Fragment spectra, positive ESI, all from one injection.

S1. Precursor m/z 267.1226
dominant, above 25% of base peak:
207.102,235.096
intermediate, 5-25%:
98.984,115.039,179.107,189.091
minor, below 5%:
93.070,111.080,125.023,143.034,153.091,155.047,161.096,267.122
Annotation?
Likely formula C14H18O5 ([M+H]+, ion C14H19O5+). Estimated probability 0.87. RT = 10.2 min.
Annotated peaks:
267.122 precursor
235.096 C13H15O4+ (loss of CH4O)
207.102 C12H15O3+ (loss of C2H4O2)
189.091 C12H13O2+ (loss of C2H6O3)
179.107 C11H15O2+ (loss of C3H4O3)
125.023 C6H5O3+ (loss of C8H14O2)
115.039 C5H7O3+ (loss of C9H12O2)

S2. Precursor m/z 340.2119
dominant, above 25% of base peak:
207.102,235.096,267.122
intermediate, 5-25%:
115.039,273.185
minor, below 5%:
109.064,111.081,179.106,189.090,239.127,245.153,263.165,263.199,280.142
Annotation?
Tentative composition C18H30NO5+. Estimated probability 0.51. RT = 10.3 min.
Annotated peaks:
267.122 C14H19O5+ (loss of C4H11N)
207.102 C12H15O3+ (loss of C6H15NO2)
115.039 C5H7O3+

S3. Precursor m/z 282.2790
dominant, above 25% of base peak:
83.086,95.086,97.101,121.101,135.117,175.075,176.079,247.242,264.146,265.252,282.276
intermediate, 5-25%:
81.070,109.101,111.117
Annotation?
Neutral losses: NH3 to 265.252, H2O + NH3 to 247.242. Low-mass fragments fit 111.117 C8H15+, 109.101 C8H13+, 97.101 C7H13+, 95.086 C7H11+, 83.086 C6H11+, 81.070 C6H9+. No formula scored well. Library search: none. RT = 10.3 min

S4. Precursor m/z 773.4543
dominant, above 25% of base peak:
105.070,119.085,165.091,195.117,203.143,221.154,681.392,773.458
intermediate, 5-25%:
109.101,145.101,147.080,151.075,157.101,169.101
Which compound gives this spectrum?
Low-mass fragments fit 169.101 C13H13+, 157.101 C12H13+, 145.101 C11H13+, 119.085 C9H11+, 109.101 C8H13+, 105.070 C8H9+. No formula scored well. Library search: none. RT = 10.3 min

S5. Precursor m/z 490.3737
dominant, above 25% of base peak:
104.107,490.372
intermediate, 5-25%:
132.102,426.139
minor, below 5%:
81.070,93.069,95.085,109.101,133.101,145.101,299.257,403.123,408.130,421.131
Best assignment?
Tentatively LDGCC 16:0, CCCCCCCCCCCCCCCC(=O)OCC(O)COC(OCC[N+](C)(C)C)C(=O)[O-] or a related isomer (C26H51NO7, [M+H]+). A better scan would help confirm this. Estimated probability 0.65. RT = 10.3 min.
Annotated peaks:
490.372 precursor
145.101 C11H13+
132.102 C6H14NO2+
109.101 C8H13+
104.107 C5H14NO+
95.085 C7H11+
Chance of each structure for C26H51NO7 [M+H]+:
LDGCC 16:0, CCCCCCCCCCCCCCCC(=O)OCC(O)COC(OCC[N+](C)(C)C)C(=O)[O-] 65%
other 35%

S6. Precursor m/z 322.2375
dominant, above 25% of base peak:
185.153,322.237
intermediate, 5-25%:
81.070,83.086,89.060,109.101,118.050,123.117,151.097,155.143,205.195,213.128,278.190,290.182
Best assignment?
Tentative composition C19H32NO3+. Estimated probability 0.63. RT = 10.4 min.
Annotated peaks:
322.237 precursor
205.195 C15H25+ (loss of C4H7NO3)
185.153 C11H21O2+ (loss of C8H11NO)
155.143 C10H19O+ (loss of C9H13NO2)
123.117 C9H15+ (loss of C10H17NO3)
118.050 C4H8NO3+
109.101 C8H13+
83.086 C6H11+
81.070 C6H9+
Chance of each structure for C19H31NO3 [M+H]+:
CC(C)=CCCC(C)=CCCC(C)=CCNC(=O)CCC(=O)O 23%
CC(C)=CCCC(C)=CCCC(C)=CCNC(CC=O)C(=O)O (in silico) 3%
other 74%

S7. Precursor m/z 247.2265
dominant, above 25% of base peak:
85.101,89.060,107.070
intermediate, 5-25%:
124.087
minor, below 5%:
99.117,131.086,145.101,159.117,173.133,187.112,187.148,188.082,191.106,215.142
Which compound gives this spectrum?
Tentatively 2-(2-decoxyethoxy)ethanol, CCCCCCCCCCOCCOCCO or a related isomer (C14H30O3, [M+H]+). Estimated probability 0.61. RT = 10.4 min.
Annotated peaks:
107.070 C4H11O3+ (loss of C10H20)
85.101 C6H13+ (loss of C8H18O3)
Chance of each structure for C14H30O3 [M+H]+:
2-(2-decoxyethoxy)ethanol, CCCCCCCCCCOCCOCCO 61%
2-[2-(8-methylnonoxy)ethoxy]ethanol, CC(C)CCCCCCCOCCOCCO 5%
other 34%

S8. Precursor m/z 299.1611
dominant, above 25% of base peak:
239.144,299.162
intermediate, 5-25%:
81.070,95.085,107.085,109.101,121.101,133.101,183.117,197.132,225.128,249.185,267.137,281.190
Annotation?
Composition C17H24NaO3+; not identified further. Another ion of the same compound would help confirm this. Estimated probability 0.94. RT = 10.4 min.
Annotated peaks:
299.162 precursor
225.128 C16H17O+ (loss of CH7NaO2)
197.132 C15H17+ (loss of C2H7NaO3)
183.117 C14H15+ (loss of C3H9NaO3)
133.101 C10H13+ (loss of C7H11NaO3)
121.101 C9H13+ (loss of C8H11NaO3)
109.101 C8H13+ (loss of C9H11NaO3)
107.085 C8H11+ (loss of C9H13NaO3)
95.085 C7H11+
81.070 C6H9+

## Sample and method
Source given for the study: environmental samples
Acquired on: Q Exactive
Preparation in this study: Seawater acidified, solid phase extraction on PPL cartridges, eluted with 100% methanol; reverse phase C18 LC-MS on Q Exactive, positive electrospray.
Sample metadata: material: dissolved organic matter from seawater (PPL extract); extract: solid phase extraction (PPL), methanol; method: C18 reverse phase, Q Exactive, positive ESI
Study: Lab ETNP 2017 and 2018
MassIVE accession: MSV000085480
